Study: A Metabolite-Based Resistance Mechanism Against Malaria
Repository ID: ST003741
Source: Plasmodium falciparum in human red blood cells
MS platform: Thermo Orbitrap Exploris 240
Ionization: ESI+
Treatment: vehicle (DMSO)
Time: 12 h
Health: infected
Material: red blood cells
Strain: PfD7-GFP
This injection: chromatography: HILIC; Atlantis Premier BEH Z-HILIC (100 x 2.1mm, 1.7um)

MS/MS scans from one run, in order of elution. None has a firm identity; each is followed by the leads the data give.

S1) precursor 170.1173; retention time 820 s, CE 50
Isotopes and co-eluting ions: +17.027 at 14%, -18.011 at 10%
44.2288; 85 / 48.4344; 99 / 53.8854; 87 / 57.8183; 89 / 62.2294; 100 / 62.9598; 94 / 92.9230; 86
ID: The ion is C9H16NO2+. This scan alone may not settle the call. Some main peaks are unassigned, so the spectrum may be mixed.

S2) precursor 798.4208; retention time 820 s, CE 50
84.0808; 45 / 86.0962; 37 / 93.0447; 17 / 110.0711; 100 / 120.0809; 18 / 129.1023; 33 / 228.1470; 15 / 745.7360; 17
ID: Fragments with one fitting formula: 129.1023 C6H13N2O+, 120.0809 C8H10N+, 110.0711 C5H8N3+, 93.0447 C5H5N2+, 86.0962 C5H12N+, 84.0808 C5H10N+. Commonly read as 120.0809 (phenylalanine immonium), 110.0711 (histidine immonium), 86.0962 (leucine or isoleucine immonium), though other structures fit. The spectrum may be mixed.

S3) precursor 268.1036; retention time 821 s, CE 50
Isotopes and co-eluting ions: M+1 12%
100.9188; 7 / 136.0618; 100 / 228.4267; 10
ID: The ion is C10H14N5O4+. This scan alone may not settle the call. (p = 0.97).
Ranked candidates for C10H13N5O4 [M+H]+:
2-(hydroxymethyl)-5-(2-imino-1H-purin-9-yl)oxolane-3,4-diol, N=c1nc2c(c[nH]1)ncn2C1OC(CO)C(O)C1O (0.14)
Adenosine, Nc1ncnc2c1ncn2C1OC(CO)C(O)C1O (0.04)
2-(6-aminopurin-9-yl)oxane-3,4,5-triol, Nc1ncnc2c1ncn2C1OCC(O)C(O)C1O (0.04)
not listed (0.78)
Assigned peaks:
m/z 136.0618 C5H6N5+

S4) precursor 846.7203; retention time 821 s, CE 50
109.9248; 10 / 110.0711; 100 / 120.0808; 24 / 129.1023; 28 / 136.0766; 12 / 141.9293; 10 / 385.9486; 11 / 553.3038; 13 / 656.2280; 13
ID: Fragments with one fitting formula: 129.1023 C6H13N2O+, 120.0808 C8H10N+, 110.0711 C5H8N3+. Commonly read as 120.0808 (phenylalanine immonium), 110.0711 (histidine immonium), though other structures fit. The spectrum may be mixed.

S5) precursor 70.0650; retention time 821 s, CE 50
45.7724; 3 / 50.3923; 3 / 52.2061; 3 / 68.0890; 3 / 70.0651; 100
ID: The ion is C4H8N+. May be an in-source fragment.

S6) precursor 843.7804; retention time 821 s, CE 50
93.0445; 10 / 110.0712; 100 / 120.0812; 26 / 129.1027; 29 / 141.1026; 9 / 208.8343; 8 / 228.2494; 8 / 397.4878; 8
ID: Fragments with one fitting formula: 141.1026 C7H13N2O+, 110.0712 C5H8N3+, 93.0445 C5H5N2+. Commonly read as 110.0712 (histidine immonium), though other structures fit. The spectrum may be mixed.

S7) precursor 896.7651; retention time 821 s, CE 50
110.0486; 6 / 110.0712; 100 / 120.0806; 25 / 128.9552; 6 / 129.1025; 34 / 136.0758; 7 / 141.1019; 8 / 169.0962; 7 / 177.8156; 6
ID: Fragments with one fitting formula: 141.1019 C7H13N2O+, 136.0758 C8H10NO+, 129.1025 C6H13N2O+, 120.0806 C8H10N+, 110.0712 C5H8N3+. Commonly read as 120.0806 (phenylalanine immonium), 110.0712 (histidine immonium), though other structures fit. The spectrum may be mixed.

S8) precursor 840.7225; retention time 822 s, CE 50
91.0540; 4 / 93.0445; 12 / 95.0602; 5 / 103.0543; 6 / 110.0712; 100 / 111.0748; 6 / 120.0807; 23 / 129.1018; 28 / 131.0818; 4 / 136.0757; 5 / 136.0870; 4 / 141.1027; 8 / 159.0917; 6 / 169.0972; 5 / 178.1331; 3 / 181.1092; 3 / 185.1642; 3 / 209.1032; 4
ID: Fragments with one fitting formula: 159.0917 C10H11N2+, 136.0757 C8H10NO+, 129.1018 C6H13N2O+, 120.0807 C8H10N+, 110.0712 C5H8N3+, 103.0543 C8H7+, 95.0602 C5H7N2+, 93.0445 C5H5N2+. Commonly read as 120.0807 (phenylalanine immonium), 110.0712 (histidine immonium), though other structures fit. The spectrum may be mixed.

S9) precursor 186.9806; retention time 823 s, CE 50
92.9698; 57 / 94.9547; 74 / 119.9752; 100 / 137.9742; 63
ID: Reads as inorganic or metal-containing ion. (p = 0.65)

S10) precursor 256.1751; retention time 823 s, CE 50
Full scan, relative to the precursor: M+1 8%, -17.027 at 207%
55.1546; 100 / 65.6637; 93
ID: The ion is C10H26NO6+. Another ion of the same compound would help confirm this. Some main peaks are unassigned, so the spectrum may be mixed.

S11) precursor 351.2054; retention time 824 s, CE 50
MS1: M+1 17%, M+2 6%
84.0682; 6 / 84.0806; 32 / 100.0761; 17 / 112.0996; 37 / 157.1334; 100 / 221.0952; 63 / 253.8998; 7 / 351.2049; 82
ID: Tentative composition C14H29N4O6+. The selected precursor is its M+2 isotope peak. (p = 0.74)

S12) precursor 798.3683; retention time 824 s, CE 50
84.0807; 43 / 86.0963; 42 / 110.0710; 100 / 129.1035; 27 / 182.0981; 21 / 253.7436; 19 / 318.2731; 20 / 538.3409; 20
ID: Fragments with one fitting formula: 110.0710 C5H8N3+, 86.0963 C5H12N+, 84.0807 C5H10N+. Commonly read as 110.0710 (histidine immonium), 86.0963 (leucine or isoleucine immonium), 84.0807 (lysine or pipecolate immonium), though other structures fit.

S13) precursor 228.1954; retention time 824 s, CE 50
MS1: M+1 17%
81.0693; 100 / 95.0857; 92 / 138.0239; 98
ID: The ion is C13H26NO2+. (p = 1.00).
Assigned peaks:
m/z 95.0857 C7H11+
m/z 81.0693 C6H9+

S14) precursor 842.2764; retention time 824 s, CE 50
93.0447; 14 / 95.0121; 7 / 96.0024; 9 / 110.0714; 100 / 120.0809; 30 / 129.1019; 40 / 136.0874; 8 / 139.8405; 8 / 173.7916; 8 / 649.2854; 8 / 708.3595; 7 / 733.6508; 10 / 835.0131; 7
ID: Fragments with one fitting formula: 129.1019 C6H13N2O+, 120.0809 C8H10N+, 110.0714 C5H8N3+, 93.0447 C5H5N2+. Commonly read as 120.0809 (phenylalanine immonium), 110.0714 (histidine immonium), though other structures fit.

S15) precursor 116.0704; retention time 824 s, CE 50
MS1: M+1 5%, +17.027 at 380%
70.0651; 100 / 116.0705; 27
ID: [M+H]+ of C5H9NO2; probably Proline, O=C(O)C1CCCN1 or a near isomer. (p = 0.85).
Ranked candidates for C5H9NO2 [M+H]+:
Proline, O=C(O)C1CCCN1 (0.46)
not listed (0.54)
Assigned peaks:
m/z 116.0705 C5H10NO2+ (precursor)
m/z 70.0651 C4H8N+ (loss of CH2O2)

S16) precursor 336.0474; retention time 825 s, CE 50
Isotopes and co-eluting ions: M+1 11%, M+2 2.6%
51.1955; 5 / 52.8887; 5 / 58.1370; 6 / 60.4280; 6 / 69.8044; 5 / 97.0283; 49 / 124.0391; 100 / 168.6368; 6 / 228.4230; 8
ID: Best structure, with high confidence: nicotinate mononucleotide, O=C([O-])c1ccc[n+](C2OC(COP(=O)(O)O)C(O)C2O)c1 (C11H14NO9P, [M+H]+). Class: Pyrimidine nucleotides. (p = 0.95).
Ranked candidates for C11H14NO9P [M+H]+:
nicotinate mononucleotide, O=C([O-])c1ccc[n+](C2OC(COP(=O)(O)O)C(O)C2O)c1 (0.95)
not listed (0.05)
Assigned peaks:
m/z 124.0391 C6H6NO2+
m/z 97.0283 C5H5O2+

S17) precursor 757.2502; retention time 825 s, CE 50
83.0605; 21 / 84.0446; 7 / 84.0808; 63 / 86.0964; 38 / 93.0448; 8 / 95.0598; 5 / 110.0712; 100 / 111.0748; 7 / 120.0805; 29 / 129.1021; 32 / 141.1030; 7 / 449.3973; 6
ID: Fragments with one fitting formula: 129.1021 C6H13N2O+, 120.0805 C8H10N+, 110.0712 C5H8N3+, 93.0448 C5H5N2+, 86.0964 C5H12N+, 84.0808 C5H10N+, 84.0446 C4H6NO+, 83.0605 C4H7N2+. Commonly read as 120.0805 (phenylalanine immonium), 110.0712 (histidine immonium), 86.0964 (leucine or isoleucine immonium), though other structures fit. The spectrum may be mixed.

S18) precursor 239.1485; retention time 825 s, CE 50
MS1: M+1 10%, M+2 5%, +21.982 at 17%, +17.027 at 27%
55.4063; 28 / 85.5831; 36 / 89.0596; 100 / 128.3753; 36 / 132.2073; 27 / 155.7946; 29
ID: The ion is C10H23O6+. This scan alone may not settle the call. Some main peaks are unassigned, so the spectrum may be mixed.

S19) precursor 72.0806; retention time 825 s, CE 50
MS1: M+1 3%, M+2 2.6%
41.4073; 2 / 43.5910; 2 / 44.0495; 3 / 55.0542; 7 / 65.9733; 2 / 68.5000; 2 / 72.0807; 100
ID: The ion is C4H10N+. May be an in-source fragment. (p = 1.00).
Assigned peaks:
m/z 72.0807 C4H10N+ (precursor)
m/z 55.0542 C4H7+ (loss of NH3)
m/z 44.0495 C2H6N+ (loss of C2H4)

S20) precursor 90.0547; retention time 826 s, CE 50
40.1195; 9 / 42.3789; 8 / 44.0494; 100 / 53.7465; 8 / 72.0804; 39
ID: Ion C3H8NO2+, likely [M+H]+ of C3H7NO2; structure open. Class: Carboxylic acids and derivatives. (p = 0.98).
Ranked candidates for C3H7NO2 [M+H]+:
Alanine, CC(N)C(=O)O (0.25)
Sarcosine, CNCC(=O)O (0.13)
not listed (0.62)
Assigned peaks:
m/z 44.0494 C2H6N+ (loss of CH2O2)

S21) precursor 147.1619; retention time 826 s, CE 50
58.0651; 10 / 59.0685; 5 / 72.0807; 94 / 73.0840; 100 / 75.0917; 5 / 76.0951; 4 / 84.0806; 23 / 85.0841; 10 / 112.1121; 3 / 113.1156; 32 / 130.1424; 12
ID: Fragments with one fitting formula: 75.0917 C3H11N2+, 72.0807 C4H10N+, 58.0651 C3H8N+. The spectrum may be mixed.

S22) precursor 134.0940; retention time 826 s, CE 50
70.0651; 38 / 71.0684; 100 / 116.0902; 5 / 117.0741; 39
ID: The ion is C7H13NNa+. Another ion of the same compound would help confirm this. Some main peaks are unassigned, so the spectrum may be mixed. The spectrum may be mixed.
